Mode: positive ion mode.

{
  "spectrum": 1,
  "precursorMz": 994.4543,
  "peakList": [[233.126, 24.5, "C13H17N2O2+"], [261.122, 76.9, "C14H17N2O3+"], [262.127, 12.9], [359.119, 25.7], [376.185, 100.0], [377.188, 22.6], [460.185, 11.0], [489.268, 16.3], [506.187, 25.4], [591.276, 27.6], [619.271, 59.3], [620.275, 23.8], [879.388, 19.1], [994.451, 19.4, "precursor"]]
}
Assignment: Best ion formula, uncertain: C47H64N9O15+. Elutes at 374 s.

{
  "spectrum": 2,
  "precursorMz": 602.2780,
  "peakList": [[143.081, 13.2, "C6H11N2O2+"], [147.074, 49.6, "C5H11N2O3+"], [171.076, 100.0], [172.082, 16.7], [188.101, 40.6, "C7H14N3O3+"], [244.132, 48.7, "C15H18NO2+"], [256.165, 28.0], [260.159, 20.1], [284.161, 64.0, "C18H22NO2+"], [301.145, 12.6], [343.128, 14.4], [414.197, 28.9], [430.228, 71.9], [431.233, 24.6]]
}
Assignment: C24H40N7O11+; most likely C24H39N7O11 as [M+H]+. No structure assigned. Likely class: Carboxylic acids and derivatives. Elutes at 189 s.

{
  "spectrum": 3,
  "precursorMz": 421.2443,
  "peakList": [[151.121, 54.2, "C9H15N2+"], [152.126, 6.5], [179.117, 22.0, "C10H15N2O+"], [207.111, 100.0, "C11H15N2O2+"], [208.115, 14.0], [215.139, 28.1, "C13H17N3+•"]]
}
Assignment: C21H33N4O5+; most likely C21H32N4O5 as [M+H]+. No structure assigned. Likely class: Carboxylic acids and derivatives. Elutes at 381 s.

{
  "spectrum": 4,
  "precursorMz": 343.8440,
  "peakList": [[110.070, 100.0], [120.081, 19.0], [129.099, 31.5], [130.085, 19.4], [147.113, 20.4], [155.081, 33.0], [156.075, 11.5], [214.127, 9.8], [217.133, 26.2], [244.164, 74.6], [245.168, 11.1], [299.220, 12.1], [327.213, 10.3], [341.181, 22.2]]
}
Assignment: Small ions: 120.081 C8H10N+. Possible markers: 120.081 (phenylalanine immonium). Elutes at 197 s.

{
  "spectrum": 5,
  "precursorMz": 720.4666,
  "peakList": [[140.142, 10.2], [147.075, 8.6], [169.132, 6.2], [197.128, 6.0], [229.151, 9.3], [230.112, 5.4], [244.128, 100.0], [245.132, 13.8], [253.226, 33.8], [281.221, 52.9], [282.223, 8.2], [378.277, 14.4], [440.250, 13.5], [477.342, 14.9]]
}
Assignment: Small ions: 147.075 C5H11N2O3+, 140.142 C9H18N+. Elutes at 378 s.

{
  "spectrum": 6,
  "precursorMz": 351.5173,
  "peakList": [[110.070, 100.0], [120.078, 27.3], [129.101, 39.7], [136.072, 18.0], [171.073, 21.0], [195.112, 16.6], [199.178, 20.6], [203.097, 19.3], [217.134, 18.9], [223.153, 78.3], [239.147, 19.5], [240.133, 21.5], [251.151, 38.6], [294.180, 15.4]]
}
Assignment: Small ions: 110.070 C5H8N3+. Possible markers: 110.070 (histidine immonium). Elutes at 192 s.

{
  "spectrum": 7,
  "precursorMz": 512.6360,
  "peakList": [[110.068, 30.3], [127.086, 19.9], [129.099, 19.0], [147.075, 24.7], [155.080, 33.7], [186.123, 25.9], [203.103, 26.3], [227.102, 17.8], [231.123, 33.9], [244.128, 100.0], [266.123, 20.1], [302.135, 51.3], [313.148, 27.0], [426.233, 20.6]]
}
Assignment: Small ions: 147.075 C5H11N2O3+, 127.086 C6H11N2O+. Elutes at 192 s.

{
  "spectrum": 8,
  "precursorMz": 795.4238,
  "peakList": [[197.127, 6.7, "C10H17N2O2+"], [213.086, 6.3], [225.122, 9.8, "C11H17N2O3+"], [230.113, 100.0], [231.116, 10.4], [329.183, 8.6, "C19H25N2O3+"], [354.165, 38.4], [355.169, 7.6], [439.254, 26.4], [440.257, 6.6], [467.249, 43.0], [468.252, 10.2], [566.319, 11.2, "C32H44N3O6+"]]
}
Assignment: C36H59N8O12+; most likely C36H58N8O12 as [M+H]+. No structure assigned. Elutes at 348 s.
Candidates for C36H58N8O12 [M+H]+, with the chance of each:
  8% CCC(C)C(NC(=O)C(CCC(=O)O)NC(=O)C(CC(C)C)NC(=O)C1CCC(=O)N1)C(=O)NC(C(=O)N1CCCC1C(=O)NC(CC(N)=O)C(=O)O)C(C)C (in silico)
  3% CCC(C)C(NC(=O)C1CCC(=O)N1)C(=O)NC(CCC(=O)O)C(=O)NC(C(=O)NC(C(=O)N1CCCC1C(=O)NC(CC(N)=O)C(=O)O)C(C)C)C(C)CC (in silico)
  89% none of these

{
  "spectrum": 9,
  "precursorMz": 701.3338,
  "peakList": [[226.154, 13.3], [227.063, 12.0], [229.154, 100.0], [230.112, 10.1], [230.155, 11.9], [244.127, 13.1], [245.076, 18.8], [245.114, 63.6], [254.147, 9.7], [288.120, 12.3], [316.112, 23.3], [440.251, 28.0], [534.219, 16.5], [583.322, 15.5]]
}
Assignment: Ranked ion formulas (unconfirmed): C37H48F3N4O4S+ (100% of fragment height). Elutes at 375 s.

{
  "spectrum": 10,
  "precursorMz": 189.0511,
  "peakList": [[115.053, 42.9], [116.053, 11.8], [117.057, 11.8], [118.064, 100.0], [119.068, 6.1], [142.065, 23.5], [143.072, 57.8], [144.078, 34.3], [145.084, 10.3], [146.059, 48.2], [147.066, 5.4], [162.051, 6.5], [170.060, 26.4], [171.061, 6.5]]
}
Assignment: Small ions: 115.053 C9H7+. Elutes at 351 s.

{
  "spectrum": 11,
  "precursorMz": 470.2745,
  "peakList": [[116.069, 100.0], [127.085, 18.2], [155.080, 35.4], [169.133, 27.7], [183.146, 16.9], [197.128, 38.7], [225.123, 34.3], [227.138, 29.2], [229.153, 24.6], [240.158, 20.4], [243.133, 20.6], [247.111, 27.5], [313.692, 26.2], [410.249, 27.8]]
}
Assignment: Neutral losses: C2H4O2 to 410.249. Small ions: 169.133 C9H17N2O+, 116.069 C5H10NO2+. Elutes at 270 s.

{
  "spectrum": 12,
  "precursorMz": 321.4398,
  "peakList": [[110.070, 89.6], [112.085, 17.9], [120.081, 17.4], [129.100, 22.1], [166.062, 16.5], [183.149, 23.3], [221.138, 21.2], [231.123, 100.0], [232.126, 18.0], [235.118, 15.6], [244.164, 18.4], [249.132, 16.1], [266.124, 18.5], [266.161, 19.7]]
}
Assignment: Small ions: 110.070 C5H8N3+. Possible markers: 110.070 (histidine immonium). Elutes at 197 s.

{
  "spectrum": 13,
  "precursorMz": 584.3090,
  "peakList": [[120.078, 19.1], [183.146, 15.5], [197.163, 32.7, "C11H21N2O+"], [217.130, 9.5], [225.159, 20.2, "C12H21N2O2+"], [229.153, 76.0, "C11H21N2O3+"], [230.155, 11.3], [245.122, 10.5, "C9H17N4O4+"], [263.138, 93.1, "C14H19N2O3+"], [264.141, 13.0], [360.191, 100.0], [361.192, 19.1], [468.195, 9.0, "C26H30NO7+ (loss of C4H12N4)"], [581.277, 13.3]]
}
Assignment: Best ion formula, uncertain: C30H42N5O7+. Elutes at 353 s.

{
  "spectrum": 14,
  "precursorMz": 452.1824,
  "peakList": [[130.064, 6.4, "C9H8N+"], [138.051, 5.9, "C5H9NNaO2+"], [196.039, 12.7, "C7H11NNaO2S+"], [197.126, 9.3, "C10H17N2O2+"], [211.105, 7.0, "C10H15N2O3+"], [215.136, 4.6, "C10H19N2O3+"], [224.032, 5.2], [242.044, 13.9], [251.137, 30.9], [338.116, 5.9], [339.096, 100.0], [340.099, 23.0], [341.091, 7.6], [452.181, 60.7, "precursor"]]
}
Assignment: C19H31N3NaO6S+; most likely C19H31N3O6S as [M+Na]+. No structure assigned. Likely class: Carboxylic acids and derivatives. This scan alone may not settle the call. Elutes at 377 s.

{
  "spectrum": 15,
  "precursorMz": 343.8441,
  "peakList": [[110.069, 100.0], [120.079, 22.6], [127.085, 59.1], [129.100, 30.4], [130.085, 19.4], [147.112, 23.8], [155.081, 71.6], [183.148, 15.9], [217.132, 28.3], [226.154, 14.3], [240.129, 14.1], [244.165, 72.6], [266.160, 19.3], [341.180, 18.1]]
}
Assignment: Small ions: 120.079 C8H10N+, 110.069 C5H8N3+. Possible markers: 120.079 (phenylalanine immonium), 110.069 (histidine immonium). Elutes at 204 s.

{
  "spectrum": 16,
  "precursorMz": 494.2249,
  "peakList": [[136.074, 71.5, "C8H10NO+"], [145.059, 20.3, "C5H9N2O3+"], [147.074, 17.2, "C5H11N2O3+"], [157.096, 41.7, "C7H13N2O2+"], [185.091, 71.6, "C8H13N2O3+"], [224.102, 18.0, "C10H14N3O3+"], [233.128, 51.4, "C13H17N2O2+"], [234.108, 50.4], [242.111, 17.7, "C10H16N3O4+"], [244.091, 17.7, "C9H14N3O5+"], [261.122, 34.5, "C14H17N2O3+"], [331.161, 100.0], [332.163, 15.8], [494.227, 21.4]]
}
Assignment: Tentatively CC(NC(=O)CNC(=O)C(CO)NC(=O)C1CCCN1C(=O)C(N)Cc1ccc(O)cc1)C(=O)O or a related isomer (C22H31N5O8, [M+H]+). Likely class: Polypeptides. Elutes at 207 s.
Candidates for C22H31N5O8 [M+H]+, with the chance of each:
  69% CC(NC(=O)CNC(=O)C(CO)NC(=O)C1CCCN1C(=O)C(N)Cc1ccc(O)cc1)C(=O)O
  31% none of these

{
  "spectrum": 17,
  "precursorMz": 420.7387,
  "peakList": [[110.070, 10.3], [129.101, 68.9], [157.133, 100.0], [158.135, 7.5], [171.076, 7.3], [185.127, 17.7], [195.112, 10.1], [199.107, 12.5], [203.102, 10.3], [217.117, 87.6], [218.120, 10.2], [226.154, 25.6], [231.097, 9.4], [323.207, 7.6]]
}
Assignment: Small ions: 157.133 C8H17N2O+, 110.070 C5H8N3+. Elutes at 215 s.

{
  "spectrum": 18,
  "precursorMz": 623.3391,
  "peakList": [[167.080, 10.0, "C8H11N2O2+"], [212.102, 36.5, "C9H14N3O3+"], [229.153, 100.0, "C11H21N2O3+"], [230.157, 11.9], [281.149, 25.1], [309.143, 22.2], [310.146, 4.4], [393.971, 5.7], [395.191, 6.1], [455.990, 4.4], [475.994, 6.1], [477.988, 11.2], [540.007, 27.7], [558.016, 9.3]]
}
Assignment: Best ion formula, uncertain: C29H47N6O9+. Elutes at 355 s.

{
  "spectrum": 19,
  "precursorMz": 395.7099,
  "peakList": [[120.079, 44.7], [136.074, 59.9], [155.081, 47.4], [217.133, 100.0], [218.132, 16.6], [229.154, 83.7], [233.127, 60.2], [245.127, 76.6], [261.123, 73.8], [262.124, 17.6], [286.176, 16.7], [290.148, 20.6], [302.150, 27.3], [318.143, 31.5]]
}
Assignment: Small ions: 120.079 C8H10N+. Possible markers: 120.079 (phenylalanine immonium). Elutes at 299 s.

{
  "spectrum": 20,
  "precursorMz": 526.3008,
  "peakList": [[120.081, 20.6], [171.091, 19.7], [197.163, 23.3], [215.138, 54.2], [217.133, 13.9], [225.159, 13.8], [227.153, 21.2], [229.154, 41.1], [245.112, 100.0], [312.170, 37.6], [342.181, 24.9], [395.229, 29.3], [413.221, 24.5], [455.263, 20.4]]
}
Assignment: No annotation. Elutes at 339 s.

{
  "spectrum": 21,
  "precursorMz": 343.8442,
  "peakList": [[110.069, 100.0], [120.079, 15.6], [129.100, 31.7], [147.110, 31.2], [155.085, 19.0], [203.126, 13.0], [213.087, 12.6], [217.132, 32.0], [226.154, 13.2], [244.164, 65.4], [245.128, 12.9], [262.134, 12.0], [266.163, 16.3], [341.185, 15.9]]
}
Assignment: Small ions: 120.079 C8H10N+. Possible markers: 120.079 (phenylalanine immonium). Elutes at 195 s.

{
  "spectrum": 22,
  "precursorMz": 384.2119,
  "peakList": [[142.086, 10.4, "C7H12NO2+"], [155.081, 5.1], [169.133, 4.5, "C9H17N2O+"], [170.080, 12.6, "C8H12NO3+"], [182.049, 44.9], [183.053, 7.1], [194.048, 12.4], [215.138, 100.0, "C10H19N2O3+ (loss of C8H11NO3)"], [216.142, 13.9], [239.139, 11.3, "C15H17N3+•"], [250.111, 30.8], [267.134, 32.2, "C16H17N3O+•"], [268.134, 7.3], [382.155, 4.7]]
}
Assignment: Best ion formula, uncertain: C18H30N3O6+. This scan alone may not settle the call. Elutes at 385 s.

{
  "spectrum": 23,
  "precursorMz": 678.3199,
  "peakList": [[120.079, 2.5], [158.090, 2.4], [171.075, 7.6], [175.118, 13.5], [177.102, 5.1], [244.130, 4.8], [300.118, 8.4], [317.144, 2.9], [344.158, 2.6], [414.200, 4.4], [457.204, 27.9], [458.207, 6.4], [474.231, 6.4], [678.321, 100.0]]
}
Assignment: Small ions: 120.079 C8H10N+. Elutes at 212 s.

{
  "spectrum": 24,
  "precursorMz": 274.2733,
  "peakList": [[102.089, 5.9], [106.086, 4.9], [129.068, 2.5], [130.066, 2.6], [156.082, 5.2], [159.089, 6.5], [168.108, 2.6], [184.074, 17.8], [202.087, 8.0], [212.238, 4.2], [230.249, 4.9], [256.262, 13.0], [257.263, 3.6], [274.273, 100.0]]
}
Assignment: Neutral losses: H2O to 256.262. Elutes at 372 s.

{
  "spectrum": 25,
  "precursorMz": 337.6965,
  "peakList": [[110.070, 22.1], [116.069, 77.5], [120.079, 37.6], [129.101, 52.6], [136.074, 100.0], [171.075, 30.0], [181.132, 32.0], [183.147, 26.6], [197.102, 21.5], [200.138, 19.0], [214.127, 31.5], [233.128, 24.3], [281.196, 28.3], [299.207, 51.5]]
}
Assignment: Small ions: 120.079 C8H10N+, 116.069 C5H10NO2+, 110.070 C5H8N3+. Possible markers: 120.079 (phenylalanine immonium), 110.070 (histidine immonium). Elutes at 234 s.

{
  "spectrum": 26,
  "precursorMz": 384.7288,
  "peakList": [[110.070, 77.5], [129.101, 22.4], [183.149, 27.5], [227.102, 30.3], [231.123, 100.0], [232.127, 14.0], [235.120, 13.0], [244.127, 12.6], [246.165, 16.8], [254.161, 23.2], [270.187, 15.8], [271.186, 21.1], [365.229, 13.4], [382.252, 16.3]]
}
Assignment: No annotation. Elutes at 192 s.

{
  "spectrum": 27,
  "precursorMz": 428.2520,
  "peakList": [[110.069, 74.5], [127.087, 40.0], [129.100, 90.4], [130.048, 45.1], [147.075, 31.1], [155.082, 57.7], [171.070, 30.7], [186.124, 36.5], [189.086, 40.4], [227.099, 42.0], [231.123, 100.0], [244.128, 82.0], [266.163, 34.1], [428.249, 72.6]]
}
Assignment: Small ions: 147.075 C5H11N2O3+, 130.048 C5H8NO3+. Elutes at 199 s.

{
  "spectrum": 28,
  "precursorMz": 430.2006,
  "peakList": [[130.062, 9.3], [144.079, 7.5, "C10H10N+"], [145.082, 5.3], [174.058, 81.2, "C7H12NO2S+"], [175.063, 6.4], [183.153, 8.1], [197.129, 7.4], [202.054, 15.3, "C11H10N2S+•"], [223.103, 5.9], [229.153, 100.0, "C11H21N2O3+"], [230.158, 15.0], [299.108, 7.5, "C18H19O2S+ (loss of CH13N3O4)"], [300.103, 5.3, "C17H18NO2S+ (loss of C2H14N2O4)"], [382.192, 9.2, "C18H28N3O6+ (loss of CH4S)"]]
}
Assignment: C19H32N3O6S+; most likely C19H31N3O6S as [M+H]+. No structure assigned. Likely class: Carboxylic acids and derivatives. Elutes at 375 s.

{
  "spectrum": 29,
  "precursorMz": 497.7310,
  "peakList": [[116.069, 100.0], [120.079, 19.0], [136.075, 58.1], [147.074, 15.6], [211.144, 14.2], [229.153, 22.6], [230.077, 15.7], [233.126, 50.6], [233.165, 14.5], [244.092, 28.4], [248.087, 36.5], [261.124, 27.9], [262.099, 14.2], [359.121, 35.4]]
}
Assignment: Small ions: 120.079 C8H10N+, 116.069 C5H10NO2+. Possible markers: 120.079 (phenylalanine immonium). Elutes at 373 s.

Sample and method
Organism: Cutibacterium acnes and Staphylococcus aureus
Acquired on: maXis
Study design: Cutibacterium acnes and Staphylococcus aureus were grown alone and together in BHI liquid medium under anaerobic conditions for 3-5 days. Culture supernatants were extracted with XAD16 resin to compare the metabolites of monocultures and cocultures. Medium blanks, solvent blanks and a standard mix were also run.
Method: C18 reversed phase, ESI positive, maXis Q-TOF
Strain: KPA171202 and JE2
Material: culture supernatant XAD16 extract
Treatment: coculture
Medium: BHI liquid medium
Setting: anaerobic culture
Data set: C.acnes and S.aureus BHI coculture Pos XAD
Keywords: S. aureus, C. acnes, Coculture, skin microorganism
